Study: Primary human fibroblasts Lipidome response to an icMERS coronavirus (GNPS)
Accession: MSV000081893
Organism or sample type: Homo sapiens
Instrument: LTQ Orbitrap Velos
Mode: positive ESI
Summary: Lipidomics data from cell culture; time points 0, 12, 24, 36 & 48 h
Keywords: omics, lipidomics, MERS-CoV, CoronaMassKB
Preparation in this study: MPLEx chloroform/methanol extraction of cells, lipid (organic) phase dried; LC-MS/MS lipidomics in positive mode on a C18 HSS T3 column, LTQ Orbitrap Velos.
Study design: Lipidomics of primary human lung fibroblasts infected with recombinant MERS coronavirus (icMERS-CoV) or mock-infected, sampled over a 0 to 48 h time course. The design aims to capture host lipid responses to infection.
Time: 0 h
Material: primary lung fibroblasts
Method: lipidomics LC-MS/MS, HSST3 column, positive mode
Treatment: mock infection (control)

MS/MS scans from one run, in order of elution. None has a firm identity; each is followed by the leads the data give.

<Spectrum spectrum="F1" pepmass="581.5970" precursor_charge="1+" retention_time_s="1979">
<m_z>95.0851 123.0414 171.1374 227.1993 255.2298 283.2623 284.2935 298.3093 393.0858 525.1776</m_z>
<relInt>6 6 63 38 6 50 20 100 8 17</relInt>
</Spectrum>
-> Low-mass fragments fit 95.0851 C7H11+. Formula candidates: C37H77N2O2+ (score 0.38, explains 70%).

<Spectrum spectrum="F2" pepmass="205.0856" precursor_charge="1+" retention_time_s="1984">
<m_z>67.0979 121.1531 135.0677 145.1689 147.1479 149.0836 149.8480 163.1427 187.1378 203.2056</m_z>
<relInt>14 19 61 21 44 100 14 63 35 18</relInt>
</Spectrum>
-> Tentative composition C12H13O3+. A better scan would help confirm this. Some main peaks are unassigned, so the spectrum may be mixed.

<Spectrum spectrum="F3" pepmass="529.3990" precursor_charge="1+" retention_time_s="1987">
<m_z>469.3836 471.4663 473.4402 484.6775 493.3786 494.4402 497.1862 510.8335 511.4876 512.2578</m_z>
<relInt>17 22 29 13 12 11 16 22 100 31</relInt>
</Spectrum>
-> Tentative composition C32H53N2O4+. A better scan would help confirm this.

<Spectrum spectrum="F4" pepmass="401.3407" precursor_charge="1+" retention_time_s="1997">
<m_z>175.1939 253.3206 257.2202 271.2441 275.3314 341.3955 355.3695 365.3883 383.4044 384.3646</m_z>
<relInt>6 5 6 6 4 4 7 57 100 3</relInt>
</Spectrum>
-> Tentative composition C27H45O2+. Some main peaks are unassigned, so the spectrum may be mixed.

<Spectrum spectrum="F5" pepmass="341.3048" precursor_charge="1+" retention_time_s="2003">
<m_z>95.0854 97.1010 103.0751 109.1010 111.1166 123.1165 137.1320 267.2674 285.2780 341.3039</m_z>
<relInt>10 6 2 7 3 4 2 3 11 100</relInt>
<label>"C7H11+" "C7H13+" "C5H11O2+" "C8H13+" "C8H15+" "C9H15+" "C10H17+" "C18H35O+" "C18H37O2+" "precursor"</label>
</Spectrum>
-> Probably MG 18:0, C21H42O4, as [M+H-H2O]+.

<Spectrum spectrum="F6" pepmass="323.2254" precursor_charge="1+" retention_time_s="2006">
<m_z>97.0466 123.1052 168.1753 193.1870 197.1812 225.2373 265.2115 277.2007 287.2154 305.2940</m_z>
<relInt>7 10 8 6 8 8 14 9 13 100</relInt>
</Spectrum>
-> Low-mass fragments fit 168.1753 C11H22N+.

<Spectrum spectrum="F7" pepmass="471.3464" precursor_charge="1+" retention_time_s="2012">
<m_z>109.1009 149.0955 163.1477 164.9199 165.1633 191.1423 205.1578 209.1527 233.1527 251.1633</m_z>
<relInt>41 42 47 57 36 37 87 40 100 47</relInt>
<label>"C8H13+" "C10H13O+" "C12H19+" "" "C12H21+" "C13H19O+" "C14H21O+" "C13H21O2+" "C15H21O2+" "C15H23O3+"</label>
</Spectrum>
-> C30H47O4+; most likely C30H46O4 as [M+H]+. No structure assigned.

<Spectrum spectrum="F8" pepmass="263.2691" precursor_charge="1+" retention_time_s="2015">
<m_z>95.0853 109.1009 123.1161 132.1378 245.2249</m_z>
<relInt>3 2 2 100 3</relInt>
<label>"" "" "" "C7H18NO+" ""</label>
</Spectrum>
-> Tentative composition C14H35N2O2+.

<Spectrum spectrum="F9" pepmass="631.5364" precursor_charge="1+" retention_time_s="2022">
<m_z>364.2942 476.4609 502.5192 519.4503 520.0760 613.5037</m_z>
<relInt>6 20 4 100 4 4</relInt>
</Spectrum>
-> Reads as inorganic or metal-containing ion. A better scan would help confirm this.

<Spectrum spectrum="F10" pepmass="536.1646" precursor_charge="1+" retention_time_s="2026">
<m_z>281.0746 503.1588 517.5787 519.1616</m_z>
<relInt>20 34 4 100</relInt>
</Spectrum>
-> Reads as siloxane background ion. A better scan would help confirm this.

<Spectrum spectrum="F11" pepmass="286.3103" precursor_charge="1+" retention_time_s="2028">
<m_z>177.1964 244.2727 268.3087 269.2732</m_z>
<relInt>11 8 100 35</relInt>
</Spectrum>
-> Tentative composition C18H40NO+. A better scan would help confirm this.

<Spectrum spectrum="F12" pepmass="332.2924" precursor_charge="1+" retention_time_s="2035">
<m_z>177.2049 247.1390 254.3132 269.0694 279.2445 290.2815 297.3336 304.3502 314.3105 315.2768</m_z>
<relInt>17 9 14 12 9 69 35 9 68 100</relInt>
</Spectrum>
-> Tentative composition C22H38NO+. A better scan would help confirm this.

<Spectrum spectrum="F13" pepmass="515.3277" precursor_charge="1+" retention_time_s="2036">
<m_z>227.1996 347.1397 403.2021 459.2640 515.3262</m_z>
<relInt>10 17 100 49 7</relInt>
<label>"" "C19H24O4P+" "C23H32O4P+" "C27H40O4P+" "precursor"</label>
</Spectrum>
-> C31H48O4P+; most likely C31H47O4P as [M+H]+. No structure assigned.

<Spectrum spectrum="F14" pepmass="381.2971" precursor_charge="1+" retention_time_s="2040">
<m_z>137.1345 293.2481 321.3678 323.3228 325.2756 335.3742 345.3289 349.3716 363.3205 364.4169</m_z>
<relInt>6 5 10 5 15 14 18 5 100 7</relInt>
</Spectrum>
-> Tentative composition C21H42NaO4+. A better scan would help confirm this.

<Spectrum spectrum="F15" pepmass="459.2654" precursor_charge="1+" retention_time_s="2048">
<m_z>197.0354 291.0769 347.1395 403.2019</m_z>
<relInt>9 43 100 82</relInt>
<label>"C9H10O3P+" "C15H16O4P+" "C19H24O4P+" "C23H32O4P+"</label>
</Spectrum>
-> Tentative composition C27H40O4P+.

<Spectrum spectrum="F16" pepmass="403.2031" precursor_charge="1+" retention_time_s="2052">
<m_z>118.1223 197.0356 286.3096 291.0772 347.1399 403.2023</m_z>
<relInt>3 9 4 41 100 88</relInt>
<label>"" "C9H10O3P+" "" "C15H16O4P+" "C19H24O4P+" "precursor"</label>
</Spectrum>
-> Tentative composition C23H32O4P+.
Candidates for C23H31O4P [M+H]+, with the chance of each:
- Cc1cc2c(c(C(C)(C)C)c1)OP(=O)(O)Oc1c(cc(C)cc1C(C)(C)C)C2 0.16
- not listed 0.84

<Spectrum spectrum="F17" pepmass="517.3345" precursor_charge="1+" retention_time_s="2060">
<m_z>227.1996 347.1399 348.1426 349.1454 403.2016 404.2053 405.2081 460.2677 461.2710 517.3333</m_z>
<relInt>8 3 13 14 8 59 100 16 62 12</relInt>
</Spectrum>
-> Neutral losses: C4H8 to 461.2710. Formula candidates: C27H49O9+ (score 0.26, explains 81%).

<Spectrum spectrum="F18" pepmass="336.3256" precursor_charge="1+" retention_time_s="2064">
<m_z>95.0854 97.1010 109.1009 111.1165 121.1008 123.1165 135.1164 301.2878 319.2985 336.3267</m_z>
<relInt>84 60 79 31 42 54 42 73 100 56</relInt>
<label>"C7H11+" "C7H13+" "C8H13+" "C8H15+" "C9H13+" "C9H15+" "C10H15+" "C22H37+" "C22H39O+" "precursor"</label>
</Spectrum>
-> A weak lead: FA 22:2 amide, C22H41NO, [M+H]+.

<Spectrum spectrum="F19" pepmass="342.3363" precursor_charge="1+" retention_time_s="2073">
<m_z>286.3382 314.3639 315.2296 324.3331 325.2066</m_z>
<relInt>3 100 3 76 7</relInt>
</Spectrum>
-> Tentative composition C21H44NO2+. Some main peaks are unassigned, so the spectrum may be mixed.

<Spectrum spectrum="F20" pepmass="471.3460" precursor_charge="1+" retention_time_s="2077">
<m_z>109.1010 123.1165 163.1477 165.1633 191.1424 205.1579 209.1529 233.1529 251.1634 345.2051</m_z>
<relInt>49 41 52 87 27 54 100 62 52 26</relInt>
<label>"C8H13+" "C9H15+" "C12H19+" "C12H21+" "C13H19O+" "C14H21O+" "C13H21O2+" "C15H21O2+" "C15H23O3+" "C21H29O4+"</label>
</Spectrum>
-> C30H47O4+; most likely C30H46O4 as [M+H]+. No structure assigned.

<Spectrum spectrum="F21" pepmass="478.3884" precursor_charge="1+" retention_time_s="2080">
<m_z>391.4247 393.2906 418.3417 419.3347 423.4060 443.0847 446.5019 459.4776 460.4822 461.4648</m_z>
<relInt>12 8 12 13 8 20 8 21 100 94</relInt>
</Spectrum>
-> Tentative composition C29H52NO4+. A better scan would help confirm this.

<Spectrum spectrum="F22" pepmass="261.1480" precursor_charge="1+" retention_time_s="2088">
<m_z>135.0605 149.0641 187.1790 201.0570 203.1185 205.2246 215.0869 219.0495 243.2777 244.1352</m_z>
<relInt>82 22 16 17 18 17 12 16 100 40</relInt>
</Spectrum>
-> The ion is C16H21O3+. A better scan would help confirm this. Some main peaks are unassigned, so the spectrum may be mixed.

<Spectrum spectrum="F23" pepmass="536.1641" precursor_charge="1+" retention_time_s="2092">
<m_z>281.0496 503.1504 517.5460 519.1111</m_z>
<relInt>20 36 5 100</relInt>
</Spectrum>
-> Reads as siloxane background ion. A better scan would help confirm this.

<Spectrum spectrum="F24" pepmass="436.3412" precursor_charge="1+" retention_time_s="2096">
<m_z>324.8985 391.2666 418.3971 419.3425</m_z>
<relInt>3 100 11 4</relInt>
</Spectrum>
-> Tentative composition C26H46NO4+. A better scan would help confirm this. Some main peaks are unassigned, so the spectrum may be mixed.

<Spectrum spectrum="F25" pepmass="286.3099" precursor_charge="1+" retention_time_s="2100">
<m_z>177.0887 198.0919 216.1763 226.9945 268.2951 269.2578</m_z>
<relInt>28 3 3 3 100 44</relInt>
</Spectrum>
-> Tentative composition C18H40NO+.

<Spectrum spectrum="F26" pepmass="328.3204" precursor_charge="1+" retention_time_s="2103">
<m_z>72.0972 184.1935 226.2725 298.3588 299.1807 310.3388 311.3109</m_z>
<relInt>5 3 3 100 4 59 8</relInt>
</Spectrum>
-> Tentative composition C20H42NO2+.

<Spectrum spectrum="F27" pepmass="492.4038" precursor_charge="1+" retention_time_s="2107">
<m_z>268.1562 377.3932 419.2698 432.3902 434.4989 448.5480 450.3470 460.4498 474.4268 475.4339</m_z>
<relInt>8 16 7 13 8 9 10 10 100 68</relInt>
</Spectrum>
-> Tentative composition C30H54NO4+. A better scan would help confirm this.

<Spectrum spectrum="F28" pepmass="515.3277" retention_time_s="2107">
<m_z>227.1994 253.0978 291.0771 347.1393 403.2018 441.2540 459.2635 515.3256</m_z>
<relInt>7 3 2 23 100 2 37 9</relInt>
<label>"" "" "" "C19H24O4P+" "C23H32O4P+" "" "C27H40O4P+" "precursor"</label>
</Spectrum>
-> C31H48O4P+; most likely C31H47O4P as [M+H]+. No structure assigned.

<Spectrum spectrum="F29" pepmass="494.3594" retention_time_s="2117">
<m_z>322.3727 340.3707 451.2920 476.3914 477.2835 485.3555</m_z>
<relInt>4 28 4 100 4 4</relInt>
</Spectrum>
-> The ion is C25H53NO6P+. A better scan would help confirm this. Some main peaks are unassigned, so the spectrum may be mixed.

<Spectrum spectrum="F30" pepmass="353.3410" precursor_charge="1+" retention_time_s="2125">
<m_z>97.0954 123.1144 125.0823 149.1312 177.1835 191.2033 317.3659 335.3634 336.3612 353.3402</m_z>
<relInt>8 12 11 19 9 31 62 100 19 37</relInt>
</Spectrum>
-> The ion is C23H45O2+. A better scan would help confirm this. Some main peaks are unassigned, so the spectrum may be mixed.

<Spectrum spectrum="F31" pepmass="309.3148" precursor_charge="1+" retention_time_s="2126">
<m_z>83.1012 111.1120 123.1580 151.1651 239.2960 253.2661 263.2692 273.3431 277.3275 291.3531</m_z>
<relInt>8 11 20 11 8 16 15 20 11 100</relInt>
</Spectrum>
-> The ion is C21H41O+. A better scan would help confirm this.

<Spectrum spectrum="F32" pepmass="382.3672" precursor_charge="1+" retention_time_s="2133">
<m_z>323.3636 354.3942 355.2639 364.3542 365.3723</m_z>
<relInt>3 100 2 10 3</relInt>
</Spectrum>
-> Tentative composition C24H48NO2+. A better scan would help confirm this. Some main peaks are unassigned, so the spectrum may be mixed.

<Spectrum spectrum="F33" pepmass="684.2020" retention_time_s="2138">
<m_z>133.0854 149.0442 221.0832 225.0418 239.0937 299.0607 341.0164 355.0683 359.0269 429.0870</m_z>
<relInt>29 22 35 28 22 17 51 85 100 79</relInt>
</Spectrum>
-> Reads as siloxane background ion.

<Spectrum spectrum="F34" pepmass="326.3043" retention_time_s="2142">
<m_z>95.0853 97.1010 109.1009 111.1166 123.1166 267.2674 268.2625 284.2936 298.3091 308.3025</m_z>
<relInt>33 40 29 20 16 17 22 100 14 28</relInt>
<label>"C7H11+" "C7H13+" "C8H13+" "C8H15+" "C9H15+" "C18H35O+" "C17H34NO+" "C18H38NO+" "C19H40NO+" ""</label>
</Spectrum>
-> C20H40NO2+; most likely C20H39NO2 as [M+H]+. No structure assigned.
